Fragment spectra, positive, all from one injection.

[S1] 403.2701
81.0338 53 C5H5O+
83.0858 43 C6H11+
95.0493 27 C6H7O+
175.1122 30 C12H15O+
193.1226 82 C12H17O2+
211.1332 56 C12H19O3+
275.2013 27 C18H27O2+
285.1699 45 C15H25O5+
293.2114 100 C18H29O3+
385.2599 61 C21H37O6+
Identity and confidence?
A weak lead: MG 18:2;O3, C21H38O7, [M+H]+. Elutes at 8.1 min.

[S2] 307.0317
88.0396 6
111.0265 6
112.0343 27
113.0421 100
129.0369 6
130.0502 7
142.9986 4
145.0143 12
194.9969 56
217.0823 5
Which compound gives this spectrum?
Fragments with one fitting formula: 130.0502 C5H8NO3+, 88.0396 C3H6NO2+. Formula: undetermined. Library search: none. Elutes at 8.1 min.

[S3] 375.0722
104.9829 5 C2HO5+
113.0421 5
153.0186 20 C7H5O4+
221.0273 6
274.0472 10 C14H10O6+•
287.0544 7 C15H11O6+
302.0428 85 C15H10O7+•
303.0510 17 C15H11O7+
329.0667 16 C17H13O7+
375.0718 100 C18H15O9+ (precursor)
What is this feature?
C18H15O9+; most likely C18H14O9 as [M+H]+. No structure assigned. Elutes at 8.1 min.
Possible structures for C18H14O9 [M+H]+ (probability): COC(=O)COc1cc(-c2oc3cc(O)cc(O)c3c(=O)c2O)ccc1O, p=0.22 | CC(=O)OCOc1cc(-c2oc3cc(O)cc(O)c3c(=O)c2O)ccc1O, p=0.08 | COC(=O)COc1cc(O)cc2oc(-c3ccc(O)c(O)c3)c(O)c(=O)c12, p=0.07 | COC(=O)COc1cc(O)c2c(=O)c(O)c(-c3ccc(O)c(O)c3)oc2c1, p=0.07 | CCC(=O)OOc1cc(-c2oc3cc(O)cc(O)c3c(=O)c2O)ccc1O, p=0.05 | not listed, p=0.51

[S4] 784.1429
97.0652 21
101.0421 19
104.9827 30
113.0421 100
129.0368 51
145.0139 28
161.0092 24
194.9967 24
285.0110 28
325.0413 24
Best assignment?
Fragments with one fitting formula: 145.0139 C5H5O5+, 97.0652 C6H9O+. Formula: undetermined. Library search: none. Elutes at 8.3 min.

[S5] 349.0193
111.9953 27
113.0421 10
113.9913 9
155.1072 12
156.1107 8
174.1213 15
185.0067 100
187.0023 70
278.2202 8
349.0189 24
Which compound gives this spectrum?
Candidate ion formulas, none certain: C13H9ClF3N2O4+ (score 0.15, explains 52%). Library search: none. Elutes at 8.3 min.

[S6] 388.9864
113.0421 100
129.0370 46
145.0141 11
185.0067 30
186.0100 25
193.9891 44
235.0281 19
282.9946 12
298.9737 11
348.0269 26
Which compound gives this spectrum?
Candidate ion formulas, none certain: C11H9N4O8S2+ (score 0.29, explains 81%). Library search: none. Elutes at 8.4 min.

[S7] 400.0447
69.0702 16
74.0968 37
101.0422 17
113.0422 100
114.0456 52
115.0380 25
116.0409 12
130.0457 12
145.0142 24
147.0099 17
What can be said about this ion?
Fragments with one fitting formula: 74.0968 C4H12N+, 69.0702 C5H9+. Formula: undetermined. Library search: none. Elutes at 8.4 min.

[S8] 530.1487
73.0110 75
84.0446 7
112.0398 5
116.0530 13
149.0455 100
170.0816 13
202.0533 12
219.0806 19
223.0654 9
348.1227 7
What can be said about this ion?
Likely siloxane background ion. Elutes at 8.4 min.

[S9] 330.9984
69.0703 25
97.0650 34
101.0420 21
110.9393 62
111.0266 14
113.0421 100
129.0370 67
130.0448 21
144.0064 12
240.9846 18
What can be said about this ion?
Fragments with one fitting formula: 97.0650 C6H9O+, 69.0703 C5H9+. Formula: undetermined. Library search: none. Elutes at 8.5 min.

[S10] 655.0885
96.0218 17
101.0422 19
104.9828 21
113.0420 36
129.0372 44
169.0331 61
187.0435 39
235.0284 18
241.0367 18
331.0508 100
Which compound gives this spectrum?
Formula: undetermined. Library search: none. Elutes at 8.5 min.

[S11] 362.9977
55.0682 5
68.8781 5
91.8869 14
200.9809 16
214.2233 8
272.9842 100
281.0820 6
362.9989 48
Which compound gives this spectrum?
Likely inorganic or metal-containing ion. Elutes at 8.6 min.

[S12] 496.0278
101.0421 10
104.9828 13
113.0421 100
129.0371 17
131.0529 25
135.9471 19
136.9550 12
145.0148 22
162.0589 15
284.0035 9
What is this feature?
Formula: undetermined. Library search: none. Elutes at 8.7 min.

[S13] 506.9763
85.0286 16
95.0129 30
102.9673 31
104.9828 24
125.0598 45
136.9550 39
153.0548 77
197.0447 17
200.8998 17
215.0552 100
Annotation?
Fragments with one fitting formula: 153.0548 C8H9O3+, 125.0598 C7H9O2+, 95.0129 C5H3O2+, 85.0286 C4H5O2+. Formula: undetermined. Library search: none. Elutes at 8.8 min.

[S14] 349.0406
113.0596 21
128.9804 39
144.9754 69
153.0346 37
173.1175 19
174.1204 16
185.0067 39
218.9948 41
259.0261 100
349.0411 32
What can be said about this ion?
Fragments with one fitting formula: 113.0596 C6H9O2+. Formula: undetermined. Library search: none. Elutes at 8.9 min.

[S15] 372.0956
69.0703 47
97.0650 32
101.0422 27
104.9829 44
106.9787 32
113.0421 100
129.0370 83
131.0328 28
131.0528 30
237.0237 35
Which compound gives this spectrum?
Fragments with one fitting formula: 97.0650 C6H9O+, 69.0703 C5H9+. Formula: undetermined. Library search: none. Elutes at 8.9 min.

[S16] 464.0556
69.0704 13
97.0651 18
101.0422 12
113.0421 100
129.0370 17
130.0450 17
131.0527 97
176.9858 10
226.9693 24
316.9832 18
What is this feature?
Fragments with one fitting formula: 97.0651 C6H9O+, 69.0704 C5H9+. Formula: undetermined. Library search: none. Elutes at 9.1 min.

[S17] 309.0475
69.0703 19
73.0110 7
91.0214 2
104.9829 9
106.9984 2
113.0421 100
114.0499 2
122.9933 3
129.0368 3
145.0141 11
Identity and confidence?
Fragments with one fitting formula: 69.0703 C5H9+. Candidate ion formulas, none certain: C12H13N4O2S2+ (score 0.38, explains 91%). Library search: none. Elutes at 9.1 min.

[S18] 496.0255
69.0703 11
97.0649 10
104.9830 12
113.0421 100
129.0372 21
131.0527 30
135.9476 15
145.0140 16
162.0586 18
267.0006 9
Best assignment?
Fragments with one fitting formula: 97.0649 C6H9O+, 69.0703 C5H9+. Formula: undetermined. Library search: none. Elutes at 9.1 min.

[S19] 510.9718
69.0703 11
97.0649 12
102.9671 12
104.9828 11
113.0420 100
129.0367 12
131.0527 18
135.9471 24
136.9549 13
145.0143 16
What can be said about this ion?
Fragments with one fitting formula: 97.0649 C6H9O+, 69.0703 C5H9+. Formula: undetermined. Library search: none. Elutes at 9.2 min.

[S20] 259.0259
103.9751 11
111.9955 100
113.0420 11 C6H9S+
129.0376 15 C6H9OS+
144.0064 8
162.0177 20
188.0654 8
193.9882 9
220.1738 8
259.0252 15 C9H16NaOS3+ (precursor)
Best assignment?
Ion formula probably C9H16NaOS3+. Another ion of the same compound would help confirm this. Elutes at 9.3 min.

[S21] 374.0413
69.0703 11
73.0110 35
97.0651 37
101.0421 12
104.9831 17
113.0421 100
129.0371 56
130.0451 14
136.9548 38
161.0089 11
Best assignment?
Fragments with one fitting formula: 97.0651 C6H9O+, 69.0703 C5H9+. Formula: undetermined. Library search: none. Elutes at 9.4 min.

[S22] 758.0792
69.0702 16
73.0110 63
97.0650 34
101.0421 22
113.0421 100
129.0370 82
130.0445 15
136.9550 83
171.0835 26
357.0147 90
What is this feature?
Fragments with one fitting formula: 97.0650 C6H9O+, 69.0702 C5H9+. Formula: undetermined. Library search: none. Elutes at 9.5 min.

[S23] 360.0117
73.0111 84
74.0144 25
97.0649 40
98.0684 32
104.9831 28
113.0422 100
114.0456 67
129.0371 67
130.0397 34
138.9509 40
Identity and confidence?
Fragments with one fitting formula: 130.0397 C7H4N3+, 97.0649 C6H9O+. Formula: undetermined. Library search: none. Elutes at 9.5 min.

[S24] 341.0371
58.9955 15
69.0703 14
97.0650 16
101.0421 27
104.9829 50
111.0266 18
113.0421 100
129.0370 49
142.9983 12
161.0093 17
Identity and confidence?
Fragments with one fitting formula: 142.9983 C5H3O5+, 97.0650 C6H9O+, 69.0703 C5H9+. Formula: undetermined. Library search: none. Elutes at 9.6 min.

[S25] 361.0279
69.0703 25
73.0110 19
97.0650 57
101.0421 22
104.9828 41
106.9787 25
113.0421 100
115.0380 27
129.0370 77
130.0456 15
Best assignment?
Fragments with one fitting formula: 97.0650 C6H9O+, 69.0703 C5H9+. Candidate ion formulas, none certain: C11H13N4O6S2+ (score 0.44, explains 79%). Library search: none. Elutes at 9.7 min.

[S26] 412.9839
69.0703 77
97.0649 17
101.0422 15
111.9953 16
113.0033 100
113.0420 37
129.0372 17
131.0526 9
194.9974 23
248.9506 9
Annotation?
Fragments with one fitting formula: 97.0649 C6H9O+, 69.0703 C5H9+. Formula: undetermined. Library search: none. Elutes at 9.7 min.

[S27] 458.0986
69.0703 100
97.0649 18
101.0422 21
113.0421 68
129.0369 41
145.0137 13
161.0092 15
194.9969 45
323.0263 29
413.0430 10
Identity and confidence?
Fragments with one fitting formula: 145.0137 C5H5O5+, 97.0649 C6H9O+, 69.0703 C5H9+. Formula: undetermined. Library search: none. Elutes at 9.8 min.

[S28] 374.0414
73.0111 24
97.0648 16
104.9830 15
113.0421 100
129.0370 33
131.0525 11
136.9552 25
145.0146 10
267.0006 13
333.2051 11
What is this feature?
Fragments with one fitting formula: 97.0648 C6H9O+. Formula: undetermined. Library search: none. Elutes at 9.9 min.

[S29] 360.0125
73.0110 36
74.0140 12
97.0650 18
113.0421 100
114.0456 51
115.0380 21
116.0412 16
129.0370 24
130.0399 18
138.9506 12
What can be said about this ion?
Fragments with one fitting formula: 130.0399 C7H4N3+, 97.0650 C6H9O+. Formula: undetermined. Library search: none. Elutes at 9.9 min.

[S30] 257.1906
131.0858 38 C10H11+
145.1012 41 C11H13+
157.1017 26 C12H13+
159.1172 60 C12H15+
168.0890 52
171.1166 32 C13H15+
183.1175 30 C14H15+
185.1324 43 C14H17+
239.1795 56 C18H23+
257.1905 100 C18H25O+ (precursor)
Which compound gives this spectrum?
Ion formula probably C18H25O+. This scan alone may not settle the call. Elutes at 10.1 min.

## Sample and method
Acquired on: Q Exactive
Study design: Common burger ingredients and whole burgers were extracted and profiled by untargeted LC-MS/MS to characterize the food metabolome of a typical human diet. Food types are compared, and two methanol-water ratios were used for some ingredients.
Extract: methanol-water 1:1
Method: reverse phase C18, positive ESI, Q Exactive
Material: Onions
Dataset: Burger ingredients common human diet
